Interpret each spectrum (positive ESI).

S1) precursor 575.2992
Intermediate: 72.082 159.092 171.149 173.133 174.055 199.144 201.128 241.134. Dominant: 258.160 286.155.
Fragments with one fitting formula: 159.092 C10H11N2+, 72.082 C4H10N+. Often a marker: 159.092 (tryptophan immonium); isomers are possible. No confident formula. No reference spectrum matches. Eluted at 2249 s.

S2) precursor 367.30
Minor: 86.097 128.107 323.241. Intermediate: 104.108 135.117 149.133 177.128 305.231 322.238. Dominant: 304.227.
Fragments with one fitting formula: 128.107 C7H14NO+, 104.108 C5H14NO+, 86.097 C5H12N+. Often a marker: 104.108 (choline); isomers are possible. No confident formula. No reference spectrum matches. Eluted at 2266 s.

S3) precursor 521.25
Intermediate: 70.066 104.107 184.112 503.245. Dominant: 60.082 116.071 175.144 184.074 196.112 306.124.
Fragments with one fitting formula: 116.071 C5H10NO2+, 104.107 C5H14NO+, 70.066 C4H8N+, 60.082 C3H10N+. Often a marker: 104.107 (choline), 70.066 (proline immonium); isomers are possible. No confident formula. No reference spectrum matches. Eluted at 2270 s.

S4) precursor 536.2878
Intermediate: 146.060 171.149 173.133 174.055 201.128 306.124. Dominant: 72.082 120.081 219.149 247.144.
Fragments with one fitting formula: 120.081 C8H10N+, 72.082 C4H10N+. Often a marker: 120.081 (phenylalanine immonium); isomers are possible. No confident formula. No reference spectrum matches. Eluted at 2271 s.

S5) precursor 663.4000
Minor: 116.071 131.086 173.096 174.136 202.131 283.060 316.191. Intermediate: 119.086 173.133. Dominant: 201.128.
Fragments with one fitting formula: 131.086 C10H11+, 119.086 C9H11+, 116.071 C5H10NO2+. No confident formula. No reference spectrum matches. Eluted at 2278 s.

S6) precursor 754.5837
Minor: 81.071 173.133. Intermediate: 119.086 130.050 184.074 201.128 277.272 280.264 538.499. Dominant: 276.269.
Fragments with one fitting formula: 130.050 C5H8NO3+, 119.086 C9H11+, 81.071 C6H9+. No confident formula. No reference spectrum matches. Eluted at 2286 s.

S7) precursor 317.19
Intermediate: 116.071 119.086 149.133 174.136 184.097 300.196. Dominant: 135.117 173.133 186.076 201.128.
Fragments with one fitting formula: 119.086 C9H11+, 116.071 C5H10NO2+. No confident formula. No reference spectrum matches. Eluted at 2295 s.

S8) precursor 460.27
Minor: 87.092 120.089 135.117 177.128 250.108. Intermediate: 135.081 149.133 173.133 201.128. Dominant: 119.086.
Fragments with one fitting formula: 119.086 C9H11+, 87.092 C4H11N2+. No confident formula. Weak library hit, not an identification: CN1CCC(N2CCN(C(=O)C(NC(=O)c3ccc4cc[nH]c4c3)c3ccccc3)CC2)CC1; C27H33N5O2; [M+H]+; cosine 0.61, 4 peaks. Eluted at 2296 s.

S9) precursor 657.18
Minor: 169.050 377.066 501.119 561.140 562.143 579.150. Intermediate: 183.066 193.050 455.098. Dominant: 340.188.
No confident formula. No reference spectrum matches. Eluted at 2298 s.

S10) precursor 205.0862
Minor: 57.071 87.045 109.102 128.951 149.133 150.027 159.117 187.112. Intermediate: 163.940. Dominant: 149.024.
Fragments with one fitting formula: 87.045 C4H7O2+, 57.071 C4H9+. No confident formula. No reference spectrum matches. Eluted at 2302 s.

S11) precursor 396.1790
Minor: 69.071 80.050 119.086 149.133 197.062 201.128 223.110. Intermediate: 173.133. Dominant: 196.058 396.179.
Fragments with one fitting formula: 119.086 C9H11+, 80.050 C5H6N+. No confident formula. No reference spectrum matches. Eluted at 2305 s.

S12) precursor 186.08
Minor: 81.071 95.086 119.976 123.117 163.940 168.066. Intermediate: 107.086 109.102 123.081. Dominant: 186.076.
Fragments with one fitting formula: 123.117 C9H15+, 123.081 C8H11O+, 109.102 C8H13+, 107.086 C8H11+, 95.086 C7H11+, 81.071 C6H9+. No confident formula. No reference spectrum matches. Eluted at 2305 s.

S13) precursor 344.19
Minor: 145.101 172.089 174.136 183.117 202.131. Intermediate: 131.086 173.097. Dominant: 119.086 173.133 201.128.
Fragments with one fitting formula: 145.101 C11H13+, 131.086 C10H11+, 119.086 C9H11+. No confident formula. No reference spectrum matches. Eluted at 2314 s.

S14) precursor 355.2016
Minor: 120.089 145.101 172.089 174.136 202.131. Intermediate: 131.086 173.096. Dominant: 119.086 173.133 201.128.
Fragments with one fitting formula: 145.101 C11H13+, 131.086 C10H11+, 119.086 C9H11+. No confident formula. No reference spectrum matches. Eluted at 2316 s.

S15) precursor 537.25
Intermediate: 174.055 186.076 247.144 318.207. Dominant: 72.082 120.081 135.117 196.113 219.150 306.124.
Fragments with one fitting formula: 120.081 C8H10N+, 72.082 C4H10N+. Often a marker: 120.081 (phenylalanine immonium); isomers are possible. No confident formula. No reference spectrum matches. Eluted at 2318 s.

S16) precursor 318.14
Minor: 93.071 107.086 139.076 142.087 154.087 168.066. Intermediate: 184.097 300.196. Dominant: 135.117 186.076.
Fragments with one fitting formula: 107.086 C8H11+, 93.071 C7H9+. No confident formula. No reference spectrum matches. Eluted at 2319 s.

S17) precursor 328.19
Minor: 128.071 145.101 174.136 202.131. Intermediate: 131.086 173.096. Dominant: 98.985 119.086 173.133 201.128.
Fragments with one fitting formula: 145.101 C11H13+, 131.086 C10H11+, 128.071 C6H10NO2+, 119.086 C9H11+. No confident formula. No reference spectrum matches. Eluted at 2323 s.

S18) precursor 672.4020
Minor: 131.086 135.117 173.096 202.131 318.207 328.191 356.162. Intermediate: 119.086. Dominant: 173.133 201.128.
Fragments with one fitting formula: 131.086 C10H11+, 119.086 C9H11+. No confident formula. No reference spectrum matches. Eluted at 2324 s.

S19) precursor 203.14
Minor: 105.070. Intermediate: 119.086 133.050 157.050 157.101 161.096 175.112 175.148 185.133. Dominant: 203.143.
Fragments with one fitting formula: 157.101 C12H13+. No confident formula. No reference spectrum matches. Eluted at 2325 s.

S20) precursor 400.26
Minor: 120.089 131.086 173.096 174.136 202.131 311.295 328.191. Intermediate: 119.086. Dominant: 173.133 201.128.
Fragments with one fitting formula: 131.086 C10H11+, 119.086 C9H11+. No confident formula. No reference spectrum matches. Eluted at 2325 s.

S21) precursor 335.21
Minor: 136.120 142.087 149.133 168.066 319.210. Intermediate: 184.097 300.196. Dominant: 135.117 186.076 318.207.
No confident formula. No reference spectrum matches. Eluted at 2329 s.

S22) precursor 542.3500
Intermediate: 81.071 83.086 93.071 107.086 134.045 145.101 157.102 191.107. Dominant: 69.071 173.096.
Fragments with one fitting formula: 157.102 C12H13+, 145.101 C11H13+, 107.086 C8H11+, 93.071 C7H9+, 83.086 C6H11+, 81.071 C6H9+, 69.071 C5H9+. No confident formula. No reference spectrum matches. Eluted at 2329 s.

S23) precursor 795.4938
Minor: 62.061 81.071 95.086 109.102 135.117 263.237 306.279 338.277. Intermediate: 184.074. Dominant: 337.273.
Fragments with one fitting formula: 81.071 C6H9+, 62.061 C2H8NO+. No confident formula. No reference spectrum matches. Eluted at 2329 s.

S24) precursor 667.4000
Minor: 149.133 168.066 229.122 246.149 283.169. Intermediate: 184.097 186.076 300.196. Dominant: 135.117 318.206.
No confident formula. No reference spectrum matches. Eluted at 2341 s.

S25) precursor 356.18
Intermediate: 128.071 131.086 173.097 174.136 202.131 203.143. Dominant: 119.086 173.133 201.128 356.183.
Fragments with one fitting formula: 131.086 C10H11+, 128.071 C6H10NO2+, 119.086 C9H11+. No confident formula. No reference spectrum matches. Eluted at 2348 s.

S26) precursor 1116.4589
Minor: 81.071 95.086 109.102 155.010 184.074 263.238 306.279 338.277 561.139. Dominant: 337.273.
Fragments with one fitting formula: 95.086 C7H11+, 81.071 C6H9+. No confident formula. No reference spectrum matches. Eluted at 2350 s.

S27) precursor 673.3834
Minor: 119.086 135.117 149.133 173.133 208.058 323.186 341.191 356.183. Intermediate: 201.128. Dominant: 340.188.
No confident formula. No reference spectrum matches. Eluted at 2356 s.

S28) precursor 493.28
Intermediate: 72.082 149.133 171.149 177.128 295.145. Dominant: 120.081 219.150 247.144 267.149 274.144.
Possibly a dimer of the ion at 247.144. Fragments with one fitting formula: 120.081 C8H10N+, 72.082 C4H10N+. Often a marker: 120.081 (phenylalanine immonium); isomers are possible. No confident formula. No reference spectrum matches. Eluted at 2364 s.

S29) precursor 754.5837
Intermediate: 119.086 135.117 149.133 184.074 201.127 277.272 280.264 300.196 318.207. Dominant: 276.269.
Fragments with one fitting formula: 119.086 C9H11+. No confident formula. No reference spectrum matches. Eluted at 2364 s.

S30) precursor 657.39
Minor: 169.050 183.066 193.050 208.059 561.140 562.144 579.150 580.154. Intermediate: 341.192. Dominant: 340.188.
No confident formula. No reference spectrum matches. Eluted at 2372 s.

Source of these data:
Sample origin: Aspergillus aculeatus
Mass spectrometer: Q Exactive
Project: FAC-MS A terreus
Tags: FAC-MS
